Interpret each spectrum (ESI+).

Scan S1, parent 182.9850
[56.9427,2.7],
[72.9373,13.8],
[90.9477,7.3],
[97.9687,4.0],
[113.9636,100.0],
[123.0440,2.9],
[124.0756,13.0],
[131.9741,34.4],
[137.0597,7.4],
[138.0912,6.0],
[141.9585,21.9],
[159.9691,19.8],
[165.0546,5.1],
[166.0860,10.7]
Likely inorganic or metal-containing ion. RT 1.5 min.

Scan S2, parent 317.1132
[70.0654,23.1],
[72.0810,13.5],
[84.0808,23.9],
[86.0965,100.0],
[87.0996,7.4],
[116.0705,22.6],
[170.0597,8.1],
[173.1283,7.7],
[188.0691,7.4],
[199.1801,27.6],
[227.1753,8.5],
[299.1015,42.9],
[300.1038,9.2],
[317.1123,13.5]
Mass differences fit H2O to 299.1015. Formula candidates: C16H17N2O5+ (71% of fragment height). If right, neutral C16H16N2O5, [M+H]+. Under C16H17N2O5+: peaks explained: 299.1015 C16H15N2O4+, 170.0597 C11H8NO+, 116.0705 C5H10NO2+, 84.0808 C5H10N+, 72.0810 C4H10N+, 70.0654 C4H8N+. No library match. RT 1.5 min.

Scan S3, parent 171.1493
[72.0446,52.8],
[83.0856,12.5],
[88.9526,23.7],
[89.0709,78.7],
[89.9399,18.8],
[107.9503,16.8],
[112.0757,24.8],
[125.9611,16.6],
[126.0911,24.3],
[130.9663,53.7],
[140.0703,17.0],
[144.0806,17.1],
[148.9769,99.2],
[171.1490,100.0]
Likely formula C9H18N2O ([M+H]+, ion C9H19N2O+). RT 1.6 min.

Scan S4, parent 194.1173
[58.0656,14.6] (C3H8N+),
[59.0496,4.3] (C3H7O+),
[84.0808,2.6] (C5H10N+),
[89.0597,4.9],
[107.0489,3.1] (C7H7O+ (loss of C4H9NO)),
[135.0439,52.7] (C8H7O2+ (loss of C3H9N)),
[136.0474,4.4],
[145.0283,10.2],
[147.0631,3.2],
[149.0597,6.1] (C9H9O2+ (loss of C2H7N)),
[153.0546,4.1],
[170.9728,3.9],
[177.0544,19.8],
[194.1173,100.0] (C11H16NO2+ (precursor))
Best ion formula, uncertain: C11H16NO2+. RT 1.6 min.
Structure candidates for C11H16NO2 [M]+, most likely first: (4-carboxyphenyl)methyl-trimethylazanium, C[N+](C)(C)Cc1ccc(C(=O)O)cc1 (0.16); none of these (0.84)

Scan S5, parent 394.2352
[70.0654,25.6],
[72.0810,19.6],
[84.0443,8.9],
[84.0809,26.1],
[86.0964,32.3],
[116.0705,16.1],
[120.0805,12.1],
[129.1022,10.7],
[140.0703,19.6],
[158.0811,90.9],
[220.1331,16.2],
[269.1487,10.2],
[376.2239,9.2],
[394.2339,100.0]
Mass differences fit H2O to 376.2239. By mass alone: 120.0805 C8H10N+, 116.0705 C5H10NO2+, 86.0964 C5H12N+, 84.0809 C5H10N+, 84.0443 C4H6NO+, 72.0810 C4H10N+, 70.0654 C4H8N+. Commonly read as 86.0964 (leucine or isoleucine immonium), 84.0809 (lysine or pipecolate immonium), 70.0654 (proline immonium), though other structures fit. Formula candidates: C20H32N3O5+ (96% of fragment height). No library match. RT 1.7 min.

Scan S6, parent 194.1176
[58.0656,20.0] (C3H8N+),
[59.0496,9.6] (C3H7O+),
[84.0808,3.9] (C5H10N+),
[89.0596,5.5],
[91.0541,3.0] (C7H7+),
[107.0491,3.6] (C7H7O+ (loss of C4H9NO)),
[135.0439,53.7] (C8H7O2+ (loss of C3H9N)),
[136.0475,5.6],
[145.0282,11.0],
[149.0597,3.6] (C9H9O2+ (loss of C2H7N)),
[153.0545,8.2],
[170.9732,2.9],
[177.0545,18.5],
[194.1174,100.0] (C11H16NO2+ (precursor))
Best ion formula, uncertain: C11H16NO2+. RT 1.8 min.
Structure candidates for C11H16NO2 [M]+, most likely first: (4-carboxyphenyl)methyl-trimethylazanium, C[N+](C)(C)Cc1ccc(C(=O)O)cc1 (0.16); none of these (0.84)

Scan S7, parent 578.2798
[70.0654,40.9] (C4H8N+),
[72.0811,16.7] (C4H10N+),
[84.0444,11.9] (C4H6NO+),
[84.0808,24.1] (C5H10N+),
[86.0964,31.7] (C5H12N+),
[110.0712,13.1] (C5H8N3+),
[116.0704,23.2] (C5H10NO2+),
[120.0806,8.9] (C8H10N+),
[136.0754,7.4] (C8H10NO+),
[138.0533,8.3],
[147.0440,9.8] (C9H7O2+),
[301.0721,100.0],
[338.1686,10.9],
[578.2800,54.7] (C25H41N5NaO9+ (precursor))
Likely formula C25H41N5O9 ([M+Na]+, ion C25H41N5NaO9+). This scan alone may not settle the call. RT 2.1 min.

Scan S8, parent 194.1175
[58.0656,16.8] (C3H8N+),
[91.0542,7.6] (C7H7+),
[105.0698,6.5] (C8H9+ (loss of C3H7NO2)),
[111.0441,7.1] (C6H7O2+ (loss of C5H9N)),
[125.0596,23.4] (C7H9O2+ (loss of C4H7N)),
[133.1011,32.6] (C10H13+ (loss of CH3NO2)),
[135.0439,53.8] (C8H7O2+ (loss of C3H9N)),
[142.0461,7.0],
[145.0284,11.2],
[149.0597,6.9] (C9H9O2+ (loss of C2H7N)),
[153.0545,72.3],
[175.1119,6.3],
[177.0544,17.7],
[194.1173,100.0] (C11H16NO2+ (precursor))
Ion formula C11H16NO2+; adduct and structure open. RT 2.1 min.

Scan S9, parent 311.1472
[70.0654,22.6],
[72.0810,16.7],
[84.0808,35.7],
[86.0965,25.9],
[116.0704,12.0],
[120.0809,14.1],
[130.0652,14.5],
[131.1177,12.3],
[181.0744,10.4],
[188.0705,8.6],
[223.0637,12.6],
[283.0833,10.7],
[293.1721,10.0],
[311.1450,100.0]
By mass alone: 130.0652 C9H8N+, 120.0809 C8H10N+, 116.0704 C5H10NO2+, 86.0965 C5H12N+, 84.0808 C5H10N+, 72.0810 C4H10N+, 70.0654 C4H8N+. Commonly read as 130.0652 (indole methylene), 120.0809 (phenylalanine immonium), 86.0965 (leucine or isoleucine immonium), though other structures fit. No formula scored well. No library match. RT 2.2 min.

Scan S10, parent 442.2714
[70.0654,20.7] (C4H8N+),
[72.0810,37.6] (C4H10N+),
[84.0808,14.9] (C5H10N+),
[86.0965,32.5] (C5H12N+),
[107.0490,15.8] (C7H7O+),
[116.0706,18.2] (C5H10NO2+),
[120.0807,6.8] (C8H10N+),
[149.0596,7.7] (C9H9O2+),
[201.1230,7.4] (C9H17N2O3+),
[205.1337,9.6] (C12H17N2O+),
[206.1175,100.0] (C12H16NO2+),
[207.1208,12.6],
[220.1336,8.1] (C13H18NO2+),
[442.2701,53.5] (C25H36N3O4+ (precursor))
Likely formula C25H35N3O4 ([M+H]+, ion C25H36N3O4+). Class: Phenols. RT 2.3 min.
Structure candidates for C25H35N3O4 [M+H]+, most likely first: NCCCCN(CCCNC(=O)CCc1ccc(O)cc1)C(=O)CCc1ccc(O)cc1 (in silico) (0.09); O=C(CCc1ccc(O)cc1)NCCCCNCCCNC(=O)CCc1ccc(O)cc1 (in silico) (0.05); none of these (0.86)

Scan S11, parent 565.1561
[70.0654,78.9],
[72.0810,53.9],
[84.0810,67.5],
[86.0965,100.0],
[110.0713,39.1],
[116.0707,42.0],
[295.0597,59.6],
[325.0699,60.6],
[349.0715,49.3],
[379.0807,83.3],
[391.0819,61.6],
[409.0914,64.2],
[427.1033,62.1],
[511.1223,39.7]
By mass alone: 116.0707 C5H10NO2+, 86.0965 C5H12N+, 84.0810 C5H10N+, 72.0810 C4H10N+, 70.0654 C4H8N+. Commonly read as 86.0965 (leucine or isoleucine immonium), 84.0810 (lysine or pipecolate immonium), 70.0654 (proline immonium), though other structures fit. No formula scored well. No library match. RT 2.4 min.

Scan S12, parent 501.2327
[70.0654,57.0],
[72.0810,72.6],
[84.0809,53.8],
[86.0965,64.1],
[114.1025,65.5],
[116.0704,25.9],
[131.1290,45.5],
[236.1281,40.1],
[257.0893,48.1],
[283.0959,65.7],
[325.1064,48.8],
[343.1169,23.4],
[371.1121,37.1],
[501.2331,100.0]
By mass alone: 131.1290 C5H15N4+, 116.0704 C5H10NO2+, 86.0965 C5H12N+, 84.0809 C5H10N+, 72.0810 C4H10N+, 70.0654 C4H8N+. Commonly read as 86.0965 (leucine or isoleucine immonium), 84.0809 (lysine or pipecolate immonium), 70.0654 (proline immonium), though other structures fit. No formula scored well. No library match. RT 2.4 min.

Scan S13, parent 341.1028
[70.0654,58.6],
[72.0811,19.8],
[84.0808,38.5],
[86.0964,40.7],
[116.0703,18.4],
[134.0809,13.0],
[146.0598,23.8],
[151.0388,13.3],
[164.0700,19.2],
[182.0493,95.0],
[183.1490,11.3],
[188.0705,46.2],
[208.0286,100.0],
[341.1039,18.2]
By mass alone: 134.0809 C5H12NO3+, 116.0703 C5H10NO2+, 86.0964 C5H12N+, 84.0808 C5H10N+, 72.0811 C4H10N+, 70.0654 C4H8N+. Commonly read as 86.0964 (leucine or isoleucine immonium), 84.0808 (lysine or pipecolate immonium), 70.0654 (proline immonium), though other structures fit. No formula scored well. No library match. RT 2.4 min.

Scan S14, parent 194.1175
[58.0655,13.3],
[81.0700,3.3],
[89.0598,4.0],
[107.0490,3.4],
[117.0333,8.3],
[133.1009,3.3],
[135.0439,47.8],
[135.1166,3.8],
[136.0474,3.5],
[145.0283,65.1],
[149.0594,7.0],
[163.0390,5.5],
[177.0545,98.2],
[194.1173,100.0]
Best ion formula, uncertain: C11H16NO2+. Some main peaks are unassigned, so the spectrum may be mixed. RT 2.5 min.

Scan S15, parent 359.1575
[70.0654,2.6] (C4H8N+),
[72.0810,1.7],
[84.0807,3.4] (C5H10N+),
[86.0965,16.8] (C5H12N+),
[109.1013,3.6] (C8H13+),
[146.0577,3.1] (C7H9NNaO+),
[199.1803,5.9],
[204.0631,42.0] (C9H11NNaO3+),
[205.0663,4.6],
[206.0425,9.8] (C8H9NNaO4+),
[221.0659,4.0],
[327.1326,3.8] (C16H20N2NaO4+ (loss of CH4O)),
[341.1469,1.9] (C17H22N2NaO4+ (loss of H2O)),
[359.1577,100.0] (C17H24N2NaO5+ (precursor))
Likely formula C17H24N2O5 ([M+Na]+, ion C17H24N2NaO5+). RT 2.6 min.

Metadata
Species: Mus musculus
Acquired on: Q Exactive
Run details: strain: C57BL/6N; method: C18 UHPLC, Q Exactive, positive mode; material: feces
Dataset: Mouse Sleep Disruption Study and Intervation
